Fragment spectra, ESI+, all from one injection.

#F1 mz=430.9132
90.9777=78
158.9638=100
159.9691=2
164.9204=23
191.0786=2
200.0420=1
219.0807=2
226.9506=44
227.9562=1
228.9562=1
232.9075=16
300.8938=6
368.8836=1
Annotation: Reads as salt cluster ion (C6H6O12Na7+). tR 0.5 min.

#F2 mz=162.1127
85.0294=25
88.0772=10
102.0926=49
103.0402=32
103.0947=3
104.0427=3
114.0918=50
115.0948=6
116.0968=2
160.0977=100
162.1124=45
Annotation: Neutral losses: C3H9N to 103.0402, C2H4O2 to 102.0926. Assigned ions: 114.0918 C6H12NO+, 103.0402 C4H7O3+, 102.0926 C5H12NO+, 85.0294 C4H5O2+. Ion formula C7H16NO3+; adduct and structure open. tR 0.6 min.

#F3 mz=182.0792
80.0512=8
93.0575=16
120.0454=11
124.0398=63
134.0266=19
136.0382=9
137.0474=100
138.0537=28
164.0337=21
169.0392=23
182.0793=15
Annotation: Ion formula C7H13NNaO3+; adduct and structure open. This scan alone may not settle the call. tR 0.6 min.

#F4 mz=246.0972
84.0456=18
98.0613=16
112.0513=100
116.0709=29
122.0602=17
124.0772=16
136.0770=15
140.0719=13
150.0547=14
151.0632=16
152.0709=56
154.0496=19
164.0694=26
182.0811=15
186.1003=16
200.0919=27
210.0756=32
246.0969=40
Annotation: Neutral losses: CH2O2 to 200.0919, CH2O2 + H2O to 182.0811, C6H10O5 to 84.0456. C10H16NO6+; most likely C10H15NO6 as [M+H]+. No structure assigned. tR 0.6 min.
Structure candidates for C10H15NO6 [M+H]+, most likely first: Mycosporine glycine, COC1=C(NCC(=O)O)CC(O)(CO)CC1=O (0.50) | O=C(O)CCC(C(=O)O)N1CCCC1C(=O)O (0.03) | other (0.47)

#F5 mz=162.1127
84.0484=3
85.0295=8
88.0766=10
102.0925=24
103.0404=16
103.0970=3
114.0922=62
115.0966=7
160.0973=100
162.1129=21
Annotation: Neutral losses: C3H9N to 103.0404, C2H4O2 to 102.0925. Ion formula C7H16NO3+; adduct and structure open. tR 0.7 min.

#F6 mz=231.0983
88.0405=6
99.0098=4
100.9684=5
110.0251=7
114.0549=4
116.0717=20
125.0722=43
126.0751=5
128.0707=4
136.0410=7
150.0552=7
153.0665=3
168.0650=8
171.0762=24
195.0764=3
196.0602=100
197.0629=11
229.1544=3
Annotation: Ion formula C9H15N2O5+; adduct and structure open. This scan alone may not settle the call. tR 0.8 min.

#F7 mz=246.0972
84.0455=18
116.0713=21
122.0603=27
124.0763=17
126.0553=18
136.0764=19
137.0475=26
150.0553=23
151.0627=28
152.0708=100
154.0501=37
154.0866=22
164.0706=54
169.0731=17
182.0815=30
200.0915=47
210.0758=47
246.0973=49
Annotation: Neutral losses: CH2O2 to 200.0915, CH2O2 + H2O to 182.0815, C6H10O5 to 84.0455. Tentatively Mycosporine glycine, COC1=C(NCC(=O)O)CC(O)(CO)CC1=O (C10H15NO6, [M+H]+). tR 0.9 min.
Structure candidates for C10H15NO6 [M+H]+, most likely first: Mycosporine glycine, COC1=C(NCC(=O)O)CC(O)(CO)CC1=O (0.56) | other (0.44)

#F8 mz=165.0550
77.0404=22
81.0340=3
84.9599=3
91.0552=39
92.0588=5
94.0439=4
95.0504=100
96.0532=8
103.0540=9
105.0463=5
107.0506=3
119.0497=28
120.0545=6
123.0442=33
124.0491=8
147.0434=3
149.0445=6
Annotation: Neutral losses: C2H2O to 123.0442, CH2O2 to 119.0497, C2H2O3 to 91.0552. Best ion formula, uncertain: C9H9O3+. This scan alone may not settle the call. tR 0.9 min.

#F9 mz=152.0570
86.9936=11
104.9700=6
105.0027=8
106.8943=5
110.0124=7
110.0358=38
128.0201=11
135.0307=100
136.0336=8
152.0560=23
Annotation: Neutral losses: NH3 to 135.0307. Best ion formula, uncertain: C5H6N5O+. This scan alone may not settle the call. tR 1.1 min.

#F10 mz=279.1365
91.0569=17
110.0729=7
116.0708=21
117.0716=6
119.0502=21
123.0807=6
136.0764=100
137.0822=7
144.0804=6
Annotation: Small ions: 136.0764 C8H10NO+, 123.0807 C8H11O+, 116.0708 C5H10NO2+. No confident formula. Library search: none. tR 3.0 min.

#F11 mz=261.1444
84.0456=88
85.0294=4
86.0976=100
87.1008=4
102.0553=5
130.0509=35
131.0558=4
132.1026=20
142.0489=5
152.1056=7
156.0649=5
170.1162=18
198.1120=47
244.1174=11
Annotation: Neutral losses: C5H7NO3 to 132.1026. Tentatively gamma-Glutamylleucine, CC(C)CC(NC(=O)CCC(N)C(=O)O)C(=O)O or a related isomer (C11H20N2O5, [M+H]+). Likely class: Carboxylic acids and derivatives. This scan alone may not settle the call. tR 3.2 min.
Structure candidates for C11H20N2O5 [M+H]+, most likely first: gamma-Glutamylleucine, CC(C)CC(NC(=O)CCC(N)C(=O)O)C(=O)O (0.54) | gamma-Glu-Ile, CCC(C)C(NC(=O)CCC(N)C(=O)O)C(=O)O (0.13) | 2-[[(4S)-4-amino-4-carboxybutanoyl]amino]hexanoic acid, CCCCC(NC(=O)CCC(N)C(=O)O)C(=O)O (0.07) | other (0.26)

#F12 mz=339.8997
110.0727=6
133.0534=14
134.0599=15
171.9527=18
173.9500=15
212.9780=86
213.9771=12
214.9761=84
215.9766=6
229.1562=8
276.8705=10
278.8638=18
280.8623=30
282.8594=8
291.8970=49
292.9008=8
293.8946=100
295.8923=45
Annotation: Likely inorganic or metal-containing ion. tR 3.5 min.

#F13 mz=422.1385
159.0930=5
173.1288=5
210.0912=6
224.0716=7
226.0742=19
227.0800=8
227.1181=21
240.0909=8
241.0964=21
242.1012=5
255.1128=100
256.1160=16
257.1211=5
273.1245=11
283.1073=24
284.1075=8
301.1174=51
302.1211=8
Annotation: Assigned ions: 273.1245 C15H17N2O3+, 227.1181 C14H15N2O+. C19H24N3O6S+; most likely C19H23N3O6S as [M+H]+. No structure assigned. tR 3.6 min.

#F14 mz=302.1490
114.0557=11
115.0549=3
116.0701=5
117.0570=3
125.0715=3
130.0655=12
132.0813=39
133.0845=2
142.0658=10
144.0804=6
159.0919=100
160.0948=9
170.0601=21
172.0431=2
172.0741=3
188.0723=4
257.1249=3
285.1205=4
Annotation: [M+H]+ of C16H19N3O3; probably trp-pro, NC(Cc1c[nH]c2ccccc12)C(=O)N1CCCC1C(=O)O or a near isomer. Likely class: Carboxylic acids and derivatives. tR 3.8 min.
Structure candidates for C16H19N3O3 [M+H]+, most likely first: trp-pro, NC(Cc1c[nH]c2ccccc12)C(=O)N1CCCC1C(=O)O (0.85) | other (0.15)

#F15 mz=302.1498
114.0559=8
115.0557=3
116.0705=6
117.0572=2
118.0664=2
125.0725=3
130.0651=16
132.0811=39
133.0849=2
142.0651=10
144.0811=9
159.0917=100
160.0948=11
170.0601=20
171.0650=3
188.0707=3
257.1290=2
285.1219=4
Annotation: [M+H]+ of C16H19N3O3; probably trp-pro, NC(Cc1c[nH]c2ccccc12)C(=O)N1CCCC1C(=O)O or a near isomer. Likely class: Carboxylic acids and derivatives. tR 3.8 min.
Structure candidates for C16H19N3O3 [M+H]+, most likely first: trp-pro, NC(Cc1c[nH]c2ccccc12)C(=O)N1CCCC1C(=O)O (0.85) | other (0.15)

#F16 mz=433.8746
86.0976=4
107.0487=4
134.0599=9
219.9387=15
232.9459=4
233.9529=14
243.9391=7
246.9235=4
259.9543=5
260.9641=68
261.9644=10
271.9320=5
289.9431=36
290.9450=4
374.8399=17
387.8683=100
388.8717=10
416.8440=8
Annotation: Fragments: 134.0599 C8H8NO+, 107.0487 C7H7O+. Ion formula C14H10BrClNO2S3+; adduct and structure open. tR 3.8 min.

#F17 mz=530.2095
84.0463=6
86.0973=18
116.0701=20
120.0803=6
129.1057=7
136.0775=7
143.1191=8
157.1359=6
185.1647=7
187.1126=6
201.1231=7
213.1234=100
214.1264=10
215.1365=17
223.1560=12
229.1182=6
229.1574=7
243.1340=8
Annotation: Small ions: 86.0973 C5H12N+. No confident formula. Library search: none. tR 3.9 min.

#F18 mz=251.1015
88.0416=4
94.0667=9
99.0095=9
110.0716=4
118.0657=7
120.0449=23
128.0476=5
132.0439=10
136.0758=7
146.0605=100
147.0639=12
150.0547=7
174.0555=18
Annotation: Likely 2-acetamido-4-(2-aminophenyl)-4-oxobutanoic acid, CC(=O)NC(CC(=O)c1ccccc1N)C(=O)O (C12H14N2O4, [M+H]+). Likely class: Organooxygen compounds. tR 4.0 min.
Structure candidates for C12H14N2O4 [M+H]+, most likely first: 2-acetamido-4-(2-aminophenyl)-4-oxobutanoic acid, CC(=O)NC(CC(=O)c1ccccc1N)C(=O)O (0.85) | other (0.15)

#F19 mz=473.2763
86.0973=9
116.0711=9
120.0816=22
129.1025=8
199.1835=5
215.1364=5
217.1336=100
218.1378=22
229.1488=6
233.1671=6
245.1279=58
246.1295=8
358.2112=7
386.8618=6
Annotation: Small ions: 120.0816 C8H10N+, 116.0711 C5H10NO2+, 86.0973 C5H12N+. No confident formula. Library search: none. tR 4.3 min.

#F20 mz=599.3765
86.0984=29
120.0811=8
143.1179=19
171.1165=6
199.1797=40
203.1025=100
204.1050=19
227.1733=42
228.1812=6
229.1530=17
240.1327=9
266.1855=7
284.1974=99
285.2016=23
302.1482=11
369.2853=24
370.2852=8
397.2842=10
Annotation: C28H51N6O8+; most likely C28H50N6O8 as [M+H]+. No structure assigned. tR 4.3 min.

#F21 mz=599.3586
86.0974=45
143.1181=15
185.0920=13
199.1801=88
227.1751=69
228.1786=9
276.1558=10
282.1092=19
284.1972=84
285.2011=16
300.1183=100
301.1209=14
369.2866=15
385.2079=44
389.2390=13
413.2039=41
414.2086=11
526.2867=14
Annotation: Small ions: 143.1181 C7H15N2O+. No confident formula. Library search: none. tR 4.4 min.

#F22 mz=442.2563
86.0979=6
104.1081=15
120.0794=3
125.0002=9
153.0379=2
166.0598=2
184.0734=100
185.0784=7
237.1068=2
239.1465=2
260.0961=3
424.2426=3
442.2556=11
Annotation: Assigned ions: 184.0734 C5H15NO4P+, 125.0002 C2H6O4P+, 104.1081 C5H14NO+. A weak lead: LPC 11:0;O, C19H40NO8P, [M+H]+. tR 4.5 min.

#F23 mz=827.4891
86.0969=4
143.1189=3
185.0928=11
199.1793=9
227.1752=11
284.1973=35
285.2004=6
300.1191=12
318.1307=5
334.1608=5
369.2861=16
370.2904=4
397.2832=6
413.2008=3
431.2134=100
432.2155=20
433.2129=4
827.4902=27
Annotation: Best ion formula, uncertain: C38H67N8O12+. tR 4.5 min.

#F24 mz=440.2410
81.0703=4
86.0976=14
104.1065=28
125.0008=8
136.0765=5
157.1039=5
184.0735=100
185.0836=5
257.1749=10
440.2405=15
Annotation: Assigned ions: 257.1749 C14H25O4+, 184.0735 C5H15NO4P+, 104.1065 C5H14NO+, 86.0976 C5H12N+. A weak lead: PC 11:0, C19H38NO8P, [M+H]+. tR 4.6 min.

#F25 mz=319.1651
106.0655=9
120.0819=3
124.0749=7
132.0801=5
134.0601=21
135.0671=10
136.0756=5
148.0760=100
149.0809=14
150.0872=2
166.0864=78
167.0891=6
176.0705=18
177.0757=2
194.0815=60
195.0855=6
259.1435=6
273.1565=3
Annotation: C17H23N2O4+; most likely C17H22N2O4 as [M+H]+. No structure assigned. tR 4.6 min.

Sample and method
Sample origin: Kyphosus hawaiiensis
MS platform: maXis
Preparation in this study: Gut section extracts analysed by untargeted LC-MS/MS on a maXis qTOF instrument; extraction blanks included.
This injection: material: gut (foregut or midgut); setting: farmed; treatment: Gracilaria diet
Project: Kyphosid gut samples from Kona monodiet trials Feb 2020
